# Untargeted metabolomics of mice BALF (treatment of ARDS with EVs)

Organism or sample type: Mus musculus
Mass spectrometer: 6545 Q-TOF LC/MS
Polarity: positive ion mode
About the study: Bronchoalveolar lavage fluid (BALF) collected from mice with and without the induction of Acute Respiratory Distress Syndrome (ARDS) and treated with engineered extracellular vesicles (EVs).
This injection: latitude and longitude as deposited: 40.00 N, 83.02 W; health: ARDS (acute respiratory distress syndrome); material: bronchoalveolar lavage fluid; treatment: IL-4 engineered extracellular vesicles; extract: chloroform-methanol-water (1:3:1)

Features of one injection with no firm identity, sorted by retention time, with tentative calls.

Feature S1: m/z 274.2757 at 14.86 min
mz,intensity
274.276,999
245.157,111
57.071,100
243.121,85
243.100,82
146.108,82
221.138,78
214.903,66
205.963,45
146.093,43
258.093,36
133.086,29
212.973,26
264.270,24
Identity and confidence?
Ion formula probably C16H36NO2+.

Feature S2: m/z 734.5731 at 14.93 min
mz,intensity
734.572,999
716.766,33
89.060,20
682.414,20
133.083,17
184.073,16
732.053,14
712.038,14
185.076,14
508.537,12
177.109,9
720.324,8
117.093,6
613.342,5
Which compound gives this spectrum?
Ion formula probably C40H81NO8P+.

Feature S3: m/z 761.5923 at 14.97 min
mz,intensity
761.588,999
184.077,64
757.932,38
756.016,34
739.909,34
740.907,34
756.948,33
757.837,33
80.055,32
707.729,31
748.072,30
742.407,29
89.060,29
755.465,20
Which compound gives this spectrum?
Ion formula probably C42H83NO8P+. What was isolated is the M+1 isotope of that ion.

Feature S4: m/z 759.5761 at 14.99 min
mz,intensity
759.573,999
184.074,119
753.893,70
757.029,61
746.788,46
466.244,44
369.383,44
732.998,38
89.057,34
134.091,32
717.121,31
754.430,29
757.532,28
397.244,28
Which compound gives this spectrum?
The ion is C42H81NO8P+. What was isolated is the M+1 isotope of that ion.

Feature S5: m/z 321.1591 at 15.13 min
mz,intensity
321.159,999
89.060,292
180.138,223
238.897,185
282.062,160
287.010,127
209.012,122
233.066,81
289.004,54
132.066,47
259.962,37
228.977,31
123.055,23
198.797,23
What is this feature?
Losses from the precursor: C2H8NO4P to 180.138.

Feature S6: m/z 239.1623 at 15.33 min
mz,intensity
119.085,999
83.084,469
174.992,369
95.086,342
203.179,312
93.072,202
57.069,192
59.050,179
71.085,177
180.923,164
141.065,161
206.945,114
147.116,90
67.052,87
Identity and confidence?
No annotation.

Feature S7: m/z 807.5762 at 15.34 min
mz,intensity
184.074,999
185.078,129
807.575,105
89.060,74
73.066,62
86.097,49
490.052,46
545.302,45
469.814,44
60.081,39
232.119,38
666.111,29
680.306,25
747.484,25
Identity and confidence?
A weak lead: PC 38:6, C46H80NO8P, [M+H]+. What was isolated is the M+1 isotope of that ion.

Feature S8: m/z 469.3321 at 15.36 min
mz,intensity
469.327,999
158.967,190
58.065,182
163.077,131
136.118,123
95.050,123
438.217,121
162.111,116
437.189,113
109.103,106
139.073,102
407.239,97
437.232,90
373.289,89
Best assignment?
No annotation.

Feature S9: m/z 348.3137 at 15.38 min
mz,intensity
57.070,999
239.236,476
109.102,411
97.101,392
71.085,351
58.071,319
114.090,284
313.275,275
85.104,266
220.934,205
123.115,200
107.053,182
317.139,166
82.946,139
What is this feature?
Ion formula probably C19H42NO4+.

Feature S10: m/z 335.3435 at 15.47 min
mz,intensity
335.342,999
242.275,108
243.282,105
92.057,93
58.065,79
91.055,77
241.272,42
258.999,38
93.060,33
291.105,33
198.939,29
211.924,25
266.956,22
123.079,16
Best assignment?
Not annotated.

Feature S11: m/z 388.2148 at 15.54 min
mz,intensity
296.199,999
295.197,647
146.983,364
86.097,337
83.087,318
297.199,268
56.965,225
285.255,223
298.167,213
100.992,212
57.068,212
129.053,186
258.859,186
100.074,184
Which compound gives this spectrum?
Not annotated.

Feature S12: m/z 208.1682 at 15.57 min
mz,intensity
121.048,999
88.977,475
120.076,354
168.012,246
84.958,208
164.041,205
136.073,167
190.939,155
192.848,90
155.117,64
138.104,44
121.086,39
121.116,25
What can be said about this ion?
The ion is C11H23NNaO+. This ion alone may not settle the call. Much of the strong signal is not assigned to this ion.

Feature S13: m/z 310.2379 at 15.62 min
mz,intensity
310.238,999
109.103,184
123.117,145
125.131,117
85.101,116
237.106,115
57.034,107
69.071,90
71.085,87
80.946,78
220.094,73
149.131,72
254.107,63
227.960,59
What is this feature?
Ion formula probably C18H32NO3+. This ion alone may not settle the call.

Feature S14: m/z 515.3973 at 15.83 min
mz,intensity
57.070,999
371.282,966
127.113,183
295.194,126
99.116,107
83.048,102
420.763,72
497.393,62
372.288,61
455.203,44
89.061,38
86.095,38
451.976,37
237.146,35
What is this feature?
Not annotated.

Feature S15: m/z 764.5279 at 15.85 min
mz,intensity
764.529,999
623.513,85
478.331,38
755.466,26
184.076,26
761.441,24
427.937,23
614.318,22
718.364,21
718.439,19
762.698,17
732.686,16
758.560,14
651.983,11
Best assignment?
Ion formula probably C43H75NO8P+.

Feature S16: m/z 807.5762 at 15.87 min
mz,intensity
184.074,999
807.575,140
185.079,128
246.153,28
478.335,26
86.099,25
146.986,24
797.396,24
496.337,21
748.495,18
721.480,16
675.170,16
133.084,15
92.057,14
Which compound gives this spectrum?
A weak lead: PC 38:6, C46H80NO8P, [M+H]+. What was isolated is the M+1 isotope of that ion.

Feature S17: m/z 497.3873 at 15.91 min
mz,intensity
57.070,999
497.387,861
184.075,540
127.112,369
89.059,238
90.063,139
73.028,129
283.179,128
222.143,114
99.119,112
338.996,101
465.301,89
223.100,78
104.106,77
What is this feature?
Not annotated.

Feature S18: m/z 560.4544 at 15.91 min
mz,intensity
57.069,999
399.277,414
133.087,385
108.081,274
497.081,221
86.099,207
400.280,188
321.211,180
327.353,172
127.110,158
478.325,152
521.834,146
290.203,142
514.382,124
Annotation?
Unknown.

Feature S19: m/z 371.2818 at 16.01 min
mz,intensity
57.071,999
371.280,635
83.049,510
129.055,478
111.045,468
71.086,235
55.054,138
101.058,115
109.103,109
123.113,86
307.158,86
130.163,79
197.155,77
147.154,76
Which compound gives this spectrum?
Ion formula probably C21H39O5+.
Peak formulas, by exact mass: 55.054 = C4H7+ | 57.071 = C4H9+ | 71.086 = C5H11+ | 83.049 = C5H7O+ | 111.045 = C6H7O2+ | 129.055 = C6H9O3+ | 197.155 = C12H21O2+ | 371.280 = precursor

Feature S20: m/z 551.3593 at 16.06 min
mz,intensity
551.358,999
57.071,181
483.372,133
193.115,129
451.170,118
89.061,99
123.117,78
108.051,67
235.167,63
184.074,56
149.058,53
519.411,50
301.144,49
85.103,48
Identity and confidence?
No annotation.

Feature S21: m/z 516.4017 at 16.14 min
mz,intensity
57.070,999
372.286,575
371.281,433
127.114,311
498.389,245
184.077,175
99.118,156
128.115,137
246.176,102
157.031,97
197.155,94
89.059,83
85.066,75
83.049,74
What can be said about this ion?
Losses from the precursor: H2O to 498.389. Tentative formulas, best first: C27H54N3O6+, score 0.41.

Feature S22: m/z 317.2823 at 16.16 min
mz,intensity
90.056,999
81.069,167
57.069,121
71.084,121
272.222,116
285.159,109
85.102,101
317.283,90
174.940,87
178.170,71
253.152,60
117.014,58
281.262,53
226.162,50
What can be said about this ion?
Tentative formulas, best first: C17H37N2O3+, score 0.13.

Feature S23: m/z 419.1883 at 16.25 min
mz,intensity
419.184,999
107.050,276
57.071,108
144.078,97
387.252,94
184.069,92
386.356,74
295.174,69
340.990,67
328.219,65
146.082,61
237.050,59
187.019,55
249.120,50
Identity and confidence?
Unknown.

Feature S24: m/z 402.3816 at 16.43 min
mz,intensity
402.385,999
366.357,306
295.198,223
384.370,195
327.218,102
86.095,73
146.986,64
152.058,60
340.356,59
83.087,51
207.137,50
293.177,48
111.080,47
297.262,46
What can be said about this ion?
Losses from the precursor: H2O to 384.370.

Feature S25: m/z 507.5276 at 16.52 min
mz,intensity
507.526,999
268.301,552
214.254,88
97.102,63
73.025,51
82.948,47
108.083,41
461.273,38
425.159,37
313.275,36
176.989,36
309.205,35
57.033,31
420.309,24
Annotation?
Ion formula probably C33H67N2O+.
Peak formulas, by exact mass: 57.033 = C3H5O+ | 97.102 = C7H13+ | 214.254 = C14H32N+ | 268.301 = C18H38N+ | 507.526 = precursor

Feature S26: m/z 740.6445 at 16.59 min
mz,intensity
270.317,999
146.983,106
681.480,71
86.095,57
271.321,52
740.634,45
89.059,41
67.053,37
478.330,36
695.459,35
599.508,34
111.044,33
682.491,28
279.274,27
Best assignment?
Ion formula probably C44H86NO7+.
Peak formulas, by exact mass: 270.317 = C18H40N+ | 740.634 = precursor

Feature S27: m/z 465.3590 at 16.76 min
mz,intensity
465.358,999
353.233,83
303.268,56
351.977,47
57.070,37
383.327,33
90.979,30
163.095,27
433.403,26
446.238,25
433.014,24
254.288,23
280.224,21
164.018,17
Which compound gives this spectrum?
No confident match or formula.

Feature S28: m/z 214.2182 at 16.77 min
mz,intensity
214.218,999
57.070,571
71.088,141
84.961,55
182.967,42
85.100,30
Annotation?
Tentative formulas, best first: C13H28NO+, score 0.15.

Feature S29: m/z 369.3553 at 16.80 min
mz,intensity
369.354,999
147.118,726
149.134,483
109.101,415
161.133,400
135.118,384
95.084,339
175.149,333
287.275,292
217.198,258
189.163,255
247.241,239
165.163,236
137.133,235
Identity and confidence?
Tentatively 5-beta-cholestan-3-beta,6-beta-diol, CC(C)CCCC(C)C1CCC2C3CC(O)C4CC(O)CCC4(C)C3CCC12C or a related isomer (C27H48O2, [M+H-2H2O]+). Class: Steroids and steroid derivatives.
Peak formulas, by exact mass: 109.101 = C8H13+ | 137.133 = C10H17+ | 147.118 = C11H15+ | 161.133 = C12H17+ | 175.149 = C13H19+ | 189.163 = C14H21+ | 287.275 = C21H35+ loss of C6H10 | 369.354 = precursor
Chance of each structure: Cholesterol, CC(C)CCCC(C)C1CCC2C3CC=C4CC(O)CCC4(C)C3CCC12C as [M+H-H2O]+: 30% | 5-beta-cholestan-3-beta,6-beta-diol, CC(C)CCCC(C)C1CCC2C3CC(O)C4CC(O)CCC4(C)C3CCC12C as [M+H-2H2O]+: 5% | other: 65%
